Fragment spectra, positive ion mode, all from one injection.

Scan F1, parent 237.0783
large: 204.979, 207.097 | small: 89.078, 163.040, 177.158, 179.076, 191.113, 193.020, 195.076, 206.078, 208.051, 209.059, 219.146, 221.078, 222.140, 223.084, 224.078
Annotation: Likely siloxane background ion. A better scan would help confirm this. Confidence 0.93. tR 11.5 min.

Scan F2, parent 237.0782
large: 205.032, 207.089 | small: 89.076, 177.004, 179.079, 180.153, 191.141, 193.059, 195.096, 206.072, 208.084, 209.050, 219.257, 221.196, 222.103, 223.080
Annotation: Likely siloxane background ion. A better scan would help confirm this. Confidence 0.93. tR 11.6 min.

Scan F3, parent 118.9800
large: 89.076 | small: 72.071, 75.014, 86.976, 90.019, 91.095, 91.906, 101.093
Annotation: Likely inorganic or metal-containing ion. A better scan would help confirm this. Confidence 0.78. tR 11.5 min.

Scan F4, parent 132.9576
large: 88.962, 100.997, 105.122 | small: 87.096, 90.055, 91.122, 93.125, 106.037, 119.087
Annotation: Likely inorganic or metal-containing ion. A better scan would help confirm this. Confidence 0.74. tR 11.5 min.

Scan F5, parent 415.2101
large: 119.106 [C6H15O2+], 295.170 [C20H23O2+] | small: 127.040 [C6H7O3+], 133.062, 145.058, 151.044, 247.121, 259.157, 277.167 [C13H25O6+], 279.174 [C20H23O+], 301.210, 302.218, 303.270, 340.381, 359.177, 369.142, 387.155, 397.340
Annotation: Tentative composition C24H31O6+. A better scan would help confirm this. Confidence 0.77. tR 11.5 min.

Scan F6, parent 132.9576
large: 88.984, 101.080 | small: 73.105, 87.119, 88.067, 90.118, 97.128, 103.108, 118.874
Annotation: Likely inorganic or metal-containing ion. A better scan would help confirm this. Confidence 0.71. tR 11.5 min.

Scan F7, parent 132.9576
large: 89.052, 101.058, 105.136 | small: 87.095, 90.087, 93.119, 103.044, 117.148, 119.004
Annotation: Likely inorganic or metal-containing ion. A better scan would help confirm this. Confidence 0.73. tR 11.5 min.

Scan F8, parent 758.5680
large: 478.403 [C26H57NO4P+], 496.407, 497.406, 502.412 | small: 479.428, 498.374 [C28H53NO4P+], 503.402, 504.381 [C27H55NO5P+], 519.354, 520.380, 521.371, 522.357, 574.632, 575.558 [C35H76O3P+], 576.580, 577.576, 698.638, 699.589
Annotation: Tentative composition C42H81NO8P+. A better scan would help confirm this. Confidence 0.75. tR 11.6 min.

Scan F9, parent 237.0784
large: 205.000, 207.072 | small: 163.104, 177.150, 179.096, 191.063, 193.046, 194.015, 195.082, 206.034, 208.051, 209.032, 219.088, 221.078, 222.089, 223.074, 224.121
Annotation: Likely siloxane background ion. A better scan would help confirm this. Confidence 0.93. tR 11.6 min.

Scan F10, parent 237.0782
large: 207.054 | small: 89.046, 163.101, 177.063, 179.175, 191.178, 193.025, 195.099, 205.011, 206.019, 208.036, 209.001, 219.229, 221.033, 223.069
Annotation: Likely siloxane background ion. A better scan would help confirm this. Confidence 0.93. tR 11.5 min.

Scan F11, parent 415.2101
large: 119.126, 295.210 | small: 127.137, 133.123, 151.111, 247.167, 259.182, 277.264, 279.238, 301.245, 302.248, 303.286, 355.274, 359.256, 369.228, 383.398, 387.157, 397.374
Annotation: Tentative composition C24H31O6+. A better scan would help confirm this. Some main peaks are unassigned, so the spectrum may be mixed. tR 11.6 min.

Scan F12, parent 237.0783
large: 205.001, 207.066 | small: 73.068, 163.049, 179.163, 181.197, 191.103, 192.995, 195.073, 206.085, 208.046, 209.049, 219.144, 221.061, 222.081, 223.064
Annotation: Likely siloxane background ion. A better scan would help confirm this. Confidence 0.93. tR 11.5 min.

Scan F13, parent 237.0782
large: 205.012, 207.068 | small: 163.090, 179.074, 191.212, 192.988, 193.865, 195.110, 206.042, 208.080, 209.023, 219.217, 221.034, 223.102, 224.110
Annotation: Likely siloxane background ion. A better scan would help confirm this. Confidence 0.93. tR 11.6 min.

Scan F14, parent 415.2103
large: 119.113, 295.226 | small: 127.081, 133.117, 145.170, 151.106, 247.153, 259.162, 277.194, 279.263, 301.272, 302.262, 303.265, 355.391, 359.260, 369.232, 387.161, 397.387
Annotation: Tentative composition C24H31O6+. A better scan would help confirm this. Some main peaks are unassigned, so the spectrum may be mixed. tR 11.6 min.

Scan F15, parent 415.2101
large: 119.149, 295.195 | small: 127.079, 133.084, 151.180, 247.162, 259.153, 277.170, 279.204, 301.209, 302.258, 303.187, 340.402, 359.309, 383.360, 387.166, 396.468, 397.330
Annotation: Tentative composition C24H31O6+. A better scan would help confirm this. Some main peaks are unassigned, so the spectrum may be mixed. tR 11.5 min.

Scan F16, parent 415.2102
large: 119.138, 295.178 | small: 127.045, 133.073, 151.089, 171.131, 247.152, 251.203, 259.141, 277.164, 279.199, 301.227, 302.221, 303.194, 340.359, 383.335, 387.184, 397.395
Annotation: Tentative composition C24H31O6+. A better scan would help confirm this. Some main peaks are unassigned, so the spectrum may be mixed. tR 11.5 min.

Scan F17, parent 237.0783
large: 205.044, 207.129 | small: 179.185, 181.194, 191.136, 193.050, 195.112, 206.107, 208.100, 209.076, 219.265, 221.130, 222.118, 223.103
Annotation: Likely siloxane background ion. A better scan would help confirm this. Confidence 0.93. tR 11.5 min.

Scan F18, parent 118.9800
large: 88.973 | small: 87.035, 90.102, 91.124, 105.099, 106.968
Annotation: Likely inorganic or metal-containing ion. A better scan would help confirm this. Confidence 0.78. tR 11.5 min.

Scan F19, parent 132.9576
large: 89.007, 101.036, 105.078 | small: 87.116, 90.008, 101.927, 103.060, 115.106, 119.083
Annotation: Likely inorganic or metal-containing ion. A better scan would help confirm this. Confidence 0.66. tR 11.6 min.

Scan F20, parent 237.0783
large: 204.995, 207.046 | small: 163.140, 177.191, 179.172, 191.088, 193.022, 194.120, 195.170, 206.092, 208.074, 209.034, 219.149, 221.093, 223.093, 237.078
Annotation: Likely siloxane background ion. A better scan would help confirm this. Confidence 0.93. tR 11.6 min.

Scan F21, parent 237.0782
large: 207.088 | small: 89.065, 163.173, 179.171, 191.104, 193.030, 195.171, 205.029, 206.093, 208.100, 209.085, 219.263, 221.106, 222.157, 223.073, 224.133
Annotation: Likely siloxane background ion. A better scan would help confirm this. Confidence 0.93. tR 11.5 min.

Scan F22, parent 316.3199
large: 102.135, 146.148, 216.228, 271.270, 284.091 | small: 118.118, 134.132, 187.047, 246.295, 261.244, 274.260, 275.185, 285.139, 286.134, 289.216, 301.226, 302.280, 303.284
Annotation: Tentative composition C19H42NO2+. A better scan would help confirm this. Some main peaks are unassigned, so the spectrum may be mixed. tR 11.4 min.

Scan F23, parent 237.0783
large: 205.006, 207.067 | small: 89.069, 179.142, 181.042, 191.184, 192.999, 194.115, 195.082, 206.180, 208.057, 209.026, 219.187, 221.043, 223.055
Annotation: Likely siloxane background ion. A better scan would help confirm this. Confidence 0.93. tR 11.5 min.

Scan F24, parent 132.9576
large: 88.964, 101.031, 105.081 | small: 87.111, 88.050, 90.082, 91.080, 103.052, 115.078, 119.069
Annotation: Likely inorganic or metal-containing ion. A better scan would help confirm this. Confidence 0.74. tR 11.5 min.

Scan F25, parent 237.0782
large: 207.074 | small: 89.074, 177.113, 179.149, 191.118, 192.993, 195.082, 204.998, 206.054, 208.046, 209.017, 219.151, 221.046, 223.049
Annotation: Likely siloxane background ion. A better scan would help confirm this. Confidence 0.93. tR 11.5 min.

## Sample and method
Sample origin: Homo sapiens
Mass spectrometer: LTQ Orbitrap Velos (Thermo Scientific)
Material: maternal plasma
Title: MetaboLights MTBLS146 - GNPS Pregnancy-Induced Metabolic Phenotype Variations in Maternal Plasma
